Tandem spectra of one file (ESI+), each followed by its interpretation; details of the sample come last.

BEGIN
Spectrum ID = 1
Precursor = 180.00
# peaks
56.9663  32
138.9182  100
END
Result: Reads as inorganic or metal-containing ion. Retention 4.2 min.

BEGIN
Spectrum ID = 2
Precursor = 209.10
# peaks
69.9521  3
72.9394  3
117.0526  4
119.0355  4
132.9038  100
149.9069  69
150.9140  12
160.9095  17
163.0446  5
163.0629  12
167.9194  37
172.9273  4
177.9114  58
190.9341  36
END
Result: Reads as inorganic or metal-containing ion. The spectrum may be mixed. Retention 4.7 min.

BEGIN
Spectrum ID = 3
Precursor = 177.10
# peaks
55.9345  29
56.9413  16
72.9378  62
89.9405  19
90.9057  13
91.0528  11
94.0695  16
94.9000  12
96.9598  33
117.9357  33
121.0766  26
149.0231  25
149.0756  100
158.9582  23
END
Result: Reads as inorganic or metal-containing ion. This scan alone may not settle the call. Retention 4.5 min.

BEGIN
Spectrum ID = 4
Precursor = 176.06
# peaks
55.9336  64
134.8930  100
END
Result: Reads as inorganic or metal-containing ion. This scan alone may not settle the call. Retention 4.8 min.

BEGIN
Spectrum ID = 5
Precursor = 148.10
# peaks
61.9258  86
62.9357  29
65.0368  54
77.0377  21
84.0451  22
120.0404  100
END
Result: Reads as inorganic or metal-containing ion. This scan alone may not settle the call. Retention 5.0 min.

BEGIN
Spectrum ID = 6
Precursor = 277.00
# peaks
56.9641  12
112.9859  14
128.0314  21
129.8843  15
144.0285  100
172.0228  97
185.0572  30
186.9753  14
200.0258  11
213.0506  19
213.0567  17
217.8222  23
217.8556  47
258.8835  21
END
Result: Reads as inorganic or metal-containing ion. This scan alone may not settle the call. Retention 4.9 min.

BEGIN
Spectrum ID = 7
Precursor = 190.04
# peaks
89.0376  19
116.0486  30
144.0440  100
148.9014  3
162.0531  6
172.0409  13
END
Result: Reads as inorganic or metal-containing ion. This scan alone may not settle the call. Retention 4.5 min.

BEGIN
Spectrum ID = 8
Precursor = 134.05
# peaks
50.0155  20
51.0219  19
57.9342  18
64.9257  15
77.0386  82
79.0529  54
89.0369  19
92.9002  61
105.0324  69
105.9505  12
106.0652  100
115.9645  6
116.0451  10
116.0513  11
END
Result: Reads as inorganic or metal-containing ion. This scan alone may not settle the call. Retention 4.9 min.

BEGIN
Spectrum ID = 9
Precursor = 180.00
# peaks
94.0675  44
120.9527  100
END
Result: Reads as inorganic or metal-containing ion. This scan alone may not settle the call. Retention 5.0 min.

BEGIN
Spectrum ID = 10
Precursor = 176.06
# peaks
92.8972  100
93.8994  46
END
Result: Reads as inorganic or metal-containing ion. This scan alone may not settle the call. Retention 4.7 min.

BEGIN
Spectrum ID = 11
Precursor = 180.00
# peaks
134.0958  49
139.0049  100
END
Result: Reads as inorganic or metal-containing ion. This scan alone may not settle the call. Retention 4.7 min.

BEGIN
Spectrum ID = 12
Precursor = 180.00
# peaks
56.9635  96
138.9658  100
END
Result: Reads as inorganic or metal-containing ion. This scan alone may not settle the call. Retention 4.7 min.

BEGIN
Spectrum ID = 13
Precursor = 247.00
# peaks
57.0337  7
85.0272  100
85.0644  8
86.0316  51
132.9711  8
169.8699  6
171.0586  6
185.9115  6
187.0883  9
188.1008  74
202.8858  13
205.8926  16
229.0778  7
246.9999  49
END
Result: Reads as inorganic or metal-containing ion. This scan alone may not settle the call. Retention 4.9 min.

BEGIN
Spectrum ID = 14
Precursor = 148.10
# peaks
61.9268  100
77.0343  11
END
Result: Reads as inorganic or metal-containing ion. This scan alone may not settle the call. Retention 4.1 min.

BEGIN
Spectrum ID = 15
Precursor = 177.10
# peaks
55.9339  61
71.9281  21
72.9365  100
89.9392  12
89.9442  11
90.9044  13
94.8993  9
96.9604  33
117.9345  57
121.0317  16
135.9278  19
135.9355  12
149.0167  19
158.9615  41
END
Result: Reads as inorganic or metal-containing ion. Retention 5.0 min.

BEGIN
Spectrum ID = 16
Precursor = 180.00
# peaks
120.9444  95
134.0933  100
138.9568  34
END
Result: Reads as inorganic or metal-containing ion. This scan alone may not settle the call. Retention 4.2 min.

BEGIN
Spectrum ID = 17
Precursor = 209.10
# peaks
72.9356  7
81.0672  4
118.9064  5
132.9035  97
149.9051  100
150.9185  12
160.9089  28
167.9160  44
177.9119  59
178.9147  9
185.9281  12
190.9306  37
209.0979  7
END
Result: Reads as inorganic or metal-containing ion. Retention 4.4 min.

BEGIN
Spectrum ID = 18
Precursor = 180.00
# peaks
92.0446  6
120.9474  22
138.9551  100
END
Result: Reads as inorganic or metal-containing ion. This scan alone may not settle the call. Retention 4.5 min.

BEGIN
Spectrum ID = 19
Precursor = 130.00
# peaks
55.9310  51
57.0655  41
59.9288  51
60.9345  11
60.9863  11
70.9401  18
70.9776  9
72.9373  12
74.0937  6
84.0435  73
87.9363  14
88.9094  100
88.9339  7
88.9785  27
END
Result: Reads as inorganic or metal-containing ion. This scan alone may not settle the call. Retention 4.7 min.

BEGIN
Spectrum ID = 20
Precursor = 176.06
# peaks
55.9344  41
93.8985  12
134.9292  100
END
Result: Reads as inorganic or metal-containing ion. This scan alone may not settle the call. Retention 4.4 min.

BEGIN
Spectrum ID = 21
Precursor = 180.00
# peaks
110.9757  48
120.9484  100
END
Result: Reads as inorganic or metal-containing ion. This scan alone may not settle the call. Retention 5.0 min.

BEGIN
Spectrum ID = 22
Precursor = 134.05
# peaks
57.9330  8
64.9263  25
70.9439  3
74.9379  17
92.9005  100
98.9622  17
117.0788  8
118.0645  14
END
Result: Reads as inorganic or metal-containing ion. Retention 4.4 min.

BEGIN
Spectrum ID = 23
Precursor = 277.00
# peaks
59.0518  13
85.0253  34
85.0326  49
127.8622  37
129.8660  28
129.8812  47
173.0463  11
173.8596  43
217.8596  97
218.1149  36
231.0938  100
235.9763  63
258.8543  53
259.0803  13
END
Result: Reads as inorganic or metal-containing ion. This scan alone may not settle the call. Retention 4.3 min.

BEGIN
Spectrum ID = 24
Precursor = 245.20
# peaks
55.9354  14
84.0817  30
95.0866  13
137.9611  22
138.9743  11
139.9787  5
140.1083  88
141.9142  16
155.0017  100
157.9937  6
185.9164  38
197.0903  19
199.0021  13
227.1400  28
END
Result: Reads as inorganic or metal-containing ion. This scan alone may not settle the call. Retention 4.2 min.

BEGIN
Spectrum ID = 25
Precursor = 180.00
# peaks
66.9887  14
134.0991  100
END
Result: Reads as inorganic or metal-containing ion. This scan alone may not settle the call. Retention 4.6 min.

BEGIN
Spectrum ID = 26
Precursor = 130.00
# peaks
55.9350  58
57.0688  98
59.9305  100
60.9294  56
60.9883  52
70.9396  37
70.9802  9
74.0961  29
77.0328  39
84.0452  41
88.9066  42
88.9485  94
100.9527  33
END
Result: Reads as inorganic or metal-containing ion. This scan alone may not settle the call. Retention 5.0 min.

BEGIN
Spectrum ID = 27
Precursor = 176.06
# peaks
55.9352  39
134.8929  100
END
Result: Reads as inorganic or metal-containing ion. This scan alone may not settle the call. The spectrum may be mixed. Retention 4.5 min.

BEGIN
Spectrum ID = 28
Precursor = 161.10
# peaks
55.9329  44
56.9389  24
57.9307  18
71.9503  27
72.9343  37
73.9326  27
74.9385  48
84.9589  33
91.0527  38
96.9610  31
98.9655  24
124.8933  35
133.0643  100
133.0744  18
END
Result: Reads as inorganic or metal-containing ion. This scan alone may not settle the call. Retention 4.5 min.

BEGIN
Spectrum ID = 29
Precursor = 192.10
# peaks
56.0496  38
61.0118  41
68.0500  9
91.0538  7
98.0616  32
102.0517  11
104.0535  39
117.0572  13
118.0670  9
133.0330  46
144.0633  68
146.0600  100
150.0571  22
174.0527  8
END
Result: Reads as inorganic or metal-containing ion. This scan alone may not settle the call. Retention 4.6 min.

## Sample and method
Organism: Mus musculus
MS platform: ABI Sciex 5600 TripleTOF
Preparation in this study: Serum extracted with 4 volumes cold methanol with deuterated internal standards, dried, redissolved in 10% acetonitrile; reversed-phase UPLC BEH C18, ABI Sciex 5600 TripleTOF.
Sample: material: serum; genotype: wild type; treatment: untreated control; chromatography: Reversed phase; ACQUITY UPLC BEH C18 (100 x 2.1mm,1.7um)
Study: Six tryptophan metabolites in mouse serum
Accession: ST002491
